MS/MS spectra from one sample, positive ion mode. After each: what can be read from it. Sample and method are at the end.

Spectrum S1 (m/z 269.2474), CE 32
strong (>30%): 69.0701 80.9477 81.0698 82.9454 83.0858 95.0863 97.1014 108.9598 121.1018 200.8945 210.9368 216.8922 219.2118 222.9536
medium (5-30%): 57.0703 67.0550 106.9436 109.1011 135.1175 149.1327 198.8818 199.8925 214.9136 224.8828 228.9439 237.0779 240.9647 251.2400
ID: Low-mass fragments fit 109.1011 C8H13+, 97.1014 C7H13+, 83.0858 C6H11+, 81.0698 C6H9+, 69.0701 C5H9+, 57.0703 C4H9+. Formula: undetermined. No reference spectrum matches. The spectrum may be mixed. Retention time: 947 s.

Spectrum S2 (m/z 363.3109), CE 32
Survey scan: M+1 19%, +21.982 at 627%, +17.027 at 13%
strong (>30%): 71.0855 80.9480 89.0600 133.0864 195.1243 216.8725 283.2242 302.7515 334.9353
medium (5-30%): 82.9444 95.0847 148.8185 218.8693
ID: [M+H]+ of C20H42O5; probably 3,6,9,12-Tetraoxatetracosan-1-ol, CCCCCCCCCCCCOCCOCCOCCOCCO or a near isomer. Retention time: 947 s.

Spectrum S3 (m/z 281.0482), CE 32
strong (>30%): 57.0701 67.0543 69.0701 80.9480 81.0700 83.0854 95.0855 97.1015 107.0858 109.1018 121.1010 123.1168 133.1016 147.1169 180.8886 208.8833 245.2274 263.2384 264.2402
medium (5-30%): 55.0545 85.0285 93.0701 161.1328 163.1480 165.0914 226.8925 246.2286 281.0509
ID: Likely inorganic or metal-containing ion. A better scan would help confirm this. Estimated probability 0.78. The spectrum may be mixed. Retention time: 947 s.

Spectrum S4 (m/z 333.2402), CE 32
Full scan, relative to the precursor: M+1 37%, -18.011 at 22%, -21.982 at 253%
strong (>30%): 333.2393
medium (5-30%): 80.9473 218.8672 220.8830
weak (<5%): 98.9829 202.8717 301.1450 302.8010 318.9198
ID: Ion formula probably C19H34NaO3+. This ion alone may not settle the call. Retention time: 947 s.

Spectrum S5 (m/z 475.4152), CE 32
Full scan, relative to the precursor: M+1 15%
strong (>30%): 107.0494 [C7H7O+] 149.0599 [C9H9O2+]
medium (5-30%): 57.0704 [C4H9+] 163.1121 [C11H15O+] 167.0705 [C9H11O3+]
weak (<5%): 71.0858 [C5H11+] 80.9484 121.0642
ID: [M+H]+ of C31H54O3; probably octadecyl 3-(3-tert-butyl-4-hydroxyphenyl)propanoate, CCCCCCCCCCCCCCCCCCOC(=O)CCc1ccc(O)c(C(C)(C)C)c1 or a near isomer. Estimated probability 0.71. Retention time: 949 s.
Structure candidates for C31H54O3 [M+H]+, most likely first: octadecyl 3-(3-tert-butyl-4-hydroxyphenyl)propanoate, CCCCCCCCCCCCCCCCCCOC(=O)CCc1ccc(O)c(C(C)(C)C)c1 (71%) | tetradecyl 3-(3,5-ditert-butyl-4-hydroxyphenyl)propanoate, CCCCCCCCCCCCCCOC(=O)CCc1cc(C(C)(C)C)c(O)c(C(C)(C)C)c1 (4%) | other (25%)

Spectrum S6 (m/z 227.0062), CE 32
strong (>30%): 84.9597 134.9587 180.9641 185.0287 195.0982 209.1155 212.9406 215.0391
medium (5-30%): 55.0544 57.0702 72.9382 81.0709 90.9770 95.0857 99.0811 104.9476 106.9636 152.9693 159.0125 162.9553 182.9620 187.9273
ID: Mass differences fit C2H6O to 180.9641. Formula: undetermined. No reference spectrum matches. The spectrum may be mixed. Retention time: 949 s.

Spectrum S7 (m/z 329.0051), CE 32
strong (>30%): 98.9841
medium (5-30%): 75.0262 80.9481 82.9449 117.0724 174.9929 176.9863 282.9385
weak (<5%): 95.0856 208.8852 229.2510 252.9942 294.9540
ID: Likely inorganic or metal-containing ion. Estimated probability 0.80. The spectrum may be mixed. Retention time: 949 s.

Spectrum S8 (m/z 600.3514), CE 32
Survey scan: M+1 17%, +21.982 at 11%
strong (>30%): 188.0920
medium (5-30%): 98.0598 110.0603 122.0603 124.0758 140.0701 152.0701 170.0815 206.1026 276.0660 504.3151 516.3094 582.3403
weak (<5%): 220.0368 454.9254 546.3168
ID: Low-mass fragments fit 170.0815 C8H12NO3+, 124.0758 C7H10NO+, 122.0603 C7H8NO+, 110.0603 C6H8NO+, 98.0598 C5H8NO+. Formula: undetermined. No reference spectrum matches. Retention time: 950 s.

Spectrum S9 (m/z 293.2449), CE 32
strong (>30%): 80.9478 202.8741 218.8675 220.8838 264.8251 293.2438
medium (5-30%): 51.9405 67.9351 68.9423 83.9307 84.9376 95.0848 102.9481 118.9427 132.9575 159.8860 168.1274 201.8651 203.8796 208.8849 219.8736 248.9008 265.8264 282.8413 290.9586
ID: Likely inorganic or metal-containing ion. Estimated probability 0.80. The spectrum may be mixed. Retention time: 950 s.

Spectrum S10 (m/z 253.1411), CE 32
strong (>30%): 98.9844 141.0546 [C7H9O3+] 197.1175 [C11H17O3+ (loss of CH5NaO)] 253.1423 [C12H22NaO4+ (precursor)]
medium (5-30%): 57.0700 [C4H9+] 74.9374 80.9472 84.9591 87.0803 [C5H11O+] 95.0845 99.0807 [C6H11O+] 118.9802 123.0435 [C7H7O2+] 144.9968 160.9919 163.0058 175.0064 179.1069 [C11H15O2+ (loss of CH7NaO2)] 191.0023 193.0166 210.8828
ID: Ion formula probably C12H22NaO4+. Estimated probability 0.64. The spectrum may be mixed. Retention time: 952 s.
Structure candidates for C12H22O4 [M+Na]+, most likely first: Dodecanedioic acid, O=C(O)CCCCCCCCCCC(=O)O (39%) | other (61%)

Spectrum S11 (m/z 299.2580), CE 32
strong (>30%): 299.2583 [C18H35O3+ (precursor)]
medium (5-30%): 57.0338 [C3H5O+] 57.0702 [C4H9+] 69.0702 [C5H9+] 71.0857 [C5H11+] 81.0699 [C6H9+] 83.0858 [C6H11+] 85.1014 [C6H13+] 95.0857 [C7H11+] 109.1013 [C8H13+] 243.2314 [C15H31O2+ (loss of C3H4O)] 285.1759
weak (<5%): 55.0544 [C4H7+] 67.0545 [C5H7+] 89.0596 97.1011 [C7H13+] 103.0748 [C5H11O2+] 111.1167 [C8H15+] 123.1172 [C9H15+] 137.1328 [C10H17+] 151.1478 [C11H19+] 198.8831 200.8968 216.8912 225.2210 [C15H29O+ (loss of C3H6O2)] 254.8676 267.1651 285.0258
ID: A weak lead: MG 15:0, C18H36O4, [M+H-H2O]+. Estimated probability 0.51. The spectrum may be mixed. Retention time: 952 s.

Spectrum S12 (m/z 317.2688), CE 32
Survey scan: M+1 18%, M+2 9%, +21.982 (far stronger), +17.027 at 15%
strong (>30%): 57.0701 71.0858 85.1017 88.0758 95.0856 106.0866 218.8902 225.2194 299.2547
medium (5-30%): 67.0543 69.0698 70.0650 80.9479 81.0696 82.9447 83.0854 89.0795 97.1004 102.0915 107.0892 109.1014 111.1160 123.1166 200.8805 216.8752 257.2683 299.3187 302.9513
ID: Low-mass fragments fit 109.1014 C8H13+, 106.0866 C4H12NO2+, 102.0915 C5H12NO+, 95.0856 C7H11+, 88.0758 C4H10NO+, 85.1017 C6H13+, 83.0854 C6H11+, 81.0696 C6H9+, 71.0858 C5H11+, 70.0650 C4H8N+, 69.0698 C5H9+, 67.0543 C5H7+, 57.0701 C4H9+. Commonly read as 70.0650 (proline immonium), though other structures fit. Formula: undetermined. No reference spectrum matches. Retention time: 953 s.

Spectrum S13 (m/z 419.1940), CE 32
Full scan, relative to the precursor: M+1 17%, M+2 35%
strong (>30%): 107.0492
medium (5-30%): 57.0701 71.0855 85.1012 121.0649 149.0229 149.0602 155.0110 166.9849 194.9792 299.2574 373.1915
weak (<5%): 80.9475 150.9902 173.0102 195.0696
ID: Low-mass fragments fit 121.0649 C8H9O+, 107.0492 C7H7O+, 85.1012 C6H13+, 71.0855 C5H11+, 57.0701 C4H9+. Formula: undetermined. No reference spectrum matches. Retention time: 953 s.

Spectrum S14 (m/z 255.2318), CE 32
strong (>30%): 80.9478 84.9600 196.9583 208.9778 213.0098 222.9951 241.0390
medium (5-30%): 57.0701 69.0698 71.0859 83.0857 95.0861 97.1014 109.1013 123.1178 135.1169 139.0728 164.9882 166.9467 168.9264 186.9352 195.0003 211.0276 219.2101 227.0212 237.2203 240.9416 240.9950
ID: Ion formula probably C16H31O2+. Much of the strong signal is not assigned to this ion. The spectrum may be mixed. Retention time: 953 s.

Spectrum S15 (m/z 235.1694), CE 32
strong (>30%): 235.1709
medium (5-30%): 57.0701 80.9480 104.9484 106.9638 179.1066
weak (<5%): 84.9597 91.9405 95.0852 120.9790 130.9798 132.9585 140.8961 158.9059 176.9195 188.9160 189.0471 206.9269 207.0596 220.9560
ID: Ion formula C15H23O2+; adduct and structure open. A better scan would help confirm this. The spectrum may be mixed. Retention time: 954 s.

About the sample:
Sample origin: Homo sapiens
Instrument: Thermo Q Exactive HF-X Orbitrap
Birth outcome: Not-live birth
Material: seminal plasma
Clinical group: low semen quality
This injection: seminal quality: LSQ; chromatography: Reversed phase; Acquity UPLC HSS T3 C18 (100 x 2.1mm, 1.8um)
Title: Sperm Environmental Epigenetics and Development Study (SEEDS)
